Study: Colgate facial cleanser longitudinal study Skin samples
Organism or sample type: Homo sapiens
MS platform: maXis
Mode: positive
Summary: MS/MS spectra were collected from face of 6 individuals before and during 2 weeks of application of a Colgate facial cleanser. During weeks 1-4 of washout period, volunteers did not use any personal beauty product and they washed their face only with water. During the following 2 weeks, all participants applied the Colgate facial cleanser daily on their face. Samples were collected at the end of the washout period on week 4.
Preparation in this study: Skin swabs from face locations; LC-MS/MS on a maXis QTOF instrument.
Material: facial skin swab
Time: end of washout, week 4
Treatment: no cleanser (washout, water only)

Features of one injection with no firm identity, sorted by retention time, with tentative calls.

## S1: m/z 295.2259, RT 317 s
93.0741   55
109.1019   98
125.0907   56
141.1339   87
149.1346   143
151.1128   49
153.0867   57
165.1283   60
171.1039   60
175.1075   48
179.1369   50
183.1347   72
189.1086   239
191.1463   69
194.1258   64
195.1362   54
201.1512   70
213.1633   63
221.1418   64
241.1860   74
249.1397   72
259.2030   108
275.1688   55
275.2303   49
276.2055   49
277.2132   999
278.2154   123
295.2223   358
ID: Likely formula C18H30O3 ([M+H]+, ion C18H31O3+).

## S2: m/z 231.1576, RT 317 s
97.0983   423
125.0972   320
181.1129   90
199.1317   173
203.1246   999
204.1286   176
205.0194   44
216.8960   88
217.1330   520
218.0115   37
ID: Ion formula C12H23O4+; adduct and structure open. A better scan would help confirm this. Some main peaks are unassigned, so the spectrum may be mixed.

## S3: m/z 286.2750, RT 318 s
89.0602   21
93.0700   31
95.0842   23
159.1351   28
182.1510   27
200.1504   44
238.2479   107
239.2581   59
248.2423   28
250.2547   37
251.2589   31
268.2615   999 <C17H34NO+>
269.2666   156
270.2661   41
ID: Likely formula C17H35NO2 ([M+H]+, ion C17H36NO2+). A better scan would help confirm this.

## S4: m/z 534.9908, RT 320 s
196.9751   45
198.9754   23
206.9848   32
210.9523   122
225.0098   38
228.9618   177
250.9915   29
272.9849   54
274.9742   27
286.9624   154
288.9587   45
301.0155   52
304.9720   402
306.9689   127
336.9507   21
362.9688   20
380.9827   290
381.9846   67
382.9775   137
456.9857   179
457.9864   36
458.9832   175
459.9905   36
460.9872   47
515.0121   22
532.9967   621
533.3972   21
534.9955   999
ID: Likely inorganic or metal-containing ion.

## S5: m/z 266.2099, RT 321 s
88.0392   96 <C3H6NO2+>
91.0516   86
123.1193   91
151.0728   71 <C7H12NaO2+>
175.1105   45
266.2095   999 <C14H29NNaO2+ (precursor)>
ID: [M+Na]+ of C14H29NO2; a weak lead is N-lauroylethanolamine, CCCCCCCCCCCC(=O)NCCO or something close to it. This ion alone may not settle the call.

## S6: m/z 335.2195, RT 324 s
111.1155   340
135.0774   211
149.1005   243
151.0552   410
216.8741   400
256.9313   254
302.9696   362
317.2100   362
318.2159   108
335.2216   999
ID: Best ion formula, uncertain: C20H31O4+. A better scan would help confirm this.

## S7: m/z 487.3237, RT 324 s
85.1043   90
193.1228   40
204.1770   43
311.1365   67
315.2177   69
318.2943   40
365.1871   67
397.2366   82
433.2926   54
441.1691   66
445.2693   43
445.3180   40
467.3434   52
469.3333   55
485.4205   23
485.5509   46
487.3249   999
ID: Best ion formula, uncertain: C24H48NaO8+. This ion alone may not settle the call.

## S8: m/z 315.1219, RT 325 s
105.0321   109 <C7H5O+>
149.0592   999 <C9H9O2+>
150.0617   103
ID: [M+H]+ of C18H18O5; best candidate, uncertain: Diethylene glycol dibenzoate, O=C(OCCOCCOC(=O)c1ccccc1)c1ccccc1.
Ranked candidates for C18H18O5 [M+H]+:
- Diethylene glycol dibenzoate, O=C(OCCOCCOC(=O)c1ccccc1)c1ccccc1: 54%
- none of these: 46%

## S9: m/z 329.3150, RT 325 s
97.0634   20
105.0343   50
141.0909   46 <C8H13O2+>
149.0587   164
171.0167   28
211.2054   21
212.2062   40
229.0854   34
268.2639   999 <C17H34NO+>
269.2661   199
270.2641   26
277.2272   20
313.2173   24
327.3444   20
329.3155   587 <C19H41N2O2+ (precursor)>
ID: [M+H]+ of C19H40N2O2; probably N,N-dimethyl-3-(tetradecanoylamino)propan-1-amine oxide, CCCCCCCCCCCCCC(=O)NCCC[N+](C)(C)[O-] or a near isomer.
Ranked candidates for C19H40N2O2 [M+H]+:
- N,N-dimethyl-3-(tetradecanoylamino)propan-1-amine oxide, CCCCCCCCCCCCCC(=O)NCCC[N+](C)(C)[O-]: 72%
- none of these: 28%

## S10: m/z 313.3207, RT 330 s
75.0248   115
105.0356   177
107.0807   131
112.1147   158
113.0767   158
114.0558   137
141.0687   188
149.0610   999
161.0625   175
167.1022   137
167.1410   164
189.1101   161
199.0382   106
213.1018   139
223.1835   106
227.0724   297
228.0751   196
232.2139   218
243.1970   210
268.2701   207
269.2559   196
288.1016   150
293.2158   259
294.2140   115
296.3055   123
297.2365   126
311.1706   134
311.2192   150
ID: By mass alone: 107.0807 C3H11N2O2+.

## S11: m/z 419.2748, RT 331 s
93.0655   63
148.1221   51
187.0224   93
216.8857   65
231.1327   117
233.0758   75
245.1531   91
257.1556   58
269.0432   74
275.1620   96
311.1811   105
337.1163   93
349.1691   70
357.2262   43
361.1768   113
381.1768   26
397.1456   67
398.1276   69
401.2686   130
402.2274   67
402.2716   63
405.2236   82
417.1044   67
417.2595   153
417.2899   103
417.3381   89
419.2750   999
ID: Best ion formula, uncertain: C25H39O5+. A better scan would help confirm this.

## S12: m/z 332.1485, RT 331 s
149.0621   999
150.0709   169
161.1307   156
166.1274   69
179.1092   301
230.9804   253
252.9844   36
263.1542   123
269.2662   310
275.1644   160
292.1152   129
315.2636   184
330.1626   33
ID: Best ion formula, uncertain: C18H22NO5+. Some main peaks are unassigned, so the spectrum may be mixed.

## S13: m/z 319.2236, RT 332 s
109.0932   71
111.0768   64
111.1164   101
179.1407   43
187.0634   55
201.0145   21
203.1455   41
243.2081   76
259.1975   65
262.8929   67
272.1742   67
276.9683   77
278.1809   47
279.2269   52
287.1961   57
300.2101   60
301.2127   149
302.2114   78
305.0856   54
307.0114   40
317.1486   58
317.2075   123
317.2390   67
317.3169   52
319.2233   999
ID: Best ion formula, uncertain: C20H31O3+. A better scan would help confirm this.

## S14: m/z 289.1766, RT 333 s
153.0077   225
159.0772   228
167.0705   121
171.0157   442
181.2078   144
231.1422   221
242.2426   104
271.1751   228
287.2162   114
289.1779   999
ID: Best ion formula, uncertain: C16H26NaO3+. This ion alone may not settle the call.

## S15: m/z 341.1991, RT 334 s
85.1007   59 <C6H13+>
89.0603   58 <C4H9O2+>
107.0695   999 <C4H11O3+>
108.0732   120
163.0706   21
187.0252   148
261.2423   158 <C15H33O3+>
325.1706   21
339.2250   41
339.2551   24
341.2000   25 <C15H33O6S+ (precursor)>
ID: Best ion formula, uncertain: C15H33O6S+. This ion alone may not settle the call.

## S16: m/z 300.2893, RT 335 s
87.0415   115
117.0512   236
185.1947   137
188.0787   77
225.1803   93
253.2658   135
257.2418   119
258.2541   170
277.0946   93
282.2795   999 <C18H36NO+>
283.2899   178
300.2870   537 <C18H38NO2+ (precursor)>
ID: A weak lead: SPB 18:1;O2, C18H37NO2, [M+H]+.

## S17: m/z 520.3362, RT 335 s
86.0946   33
184.0716   999 <C5H15NO4P+>
185.0753   86
251.1244   24
397.1416   22
520.3364   381 <C26H51NO7P+ (precursor)>
ID: Likely formula C26H50NO7P ([M+H]+, ion C26H51NO7P+). Likely class: Glycerophospholipids.

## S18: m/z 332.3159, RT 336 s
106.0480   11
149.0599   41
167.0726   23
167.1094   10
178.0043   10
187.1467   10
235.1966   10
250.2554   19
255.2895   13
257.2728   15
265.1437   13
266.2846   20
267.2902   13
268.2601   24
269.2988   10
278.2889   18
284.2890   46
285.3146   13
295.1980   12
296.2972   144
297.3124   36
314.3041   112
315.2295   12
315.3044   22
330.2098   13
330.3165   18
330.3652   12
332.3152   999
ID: Best ion formula, uncertain: C19H42NO3+.

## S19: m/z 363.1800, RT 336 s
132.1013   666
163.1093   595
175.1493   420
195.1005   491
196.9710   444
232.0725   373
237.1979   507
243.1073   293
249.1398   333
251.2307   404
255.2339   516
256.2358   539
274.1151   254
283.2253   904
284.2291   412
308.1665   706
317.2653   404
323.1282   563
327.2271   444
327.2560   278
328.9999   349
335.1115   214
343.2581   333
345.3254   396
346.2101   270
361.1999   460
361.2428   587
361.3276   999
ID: Best ion formula, uncertain: C15H32NaO6S+. A better scan would help confirm this. Some main peaks are unassigned, so the spectrum may be mixed.
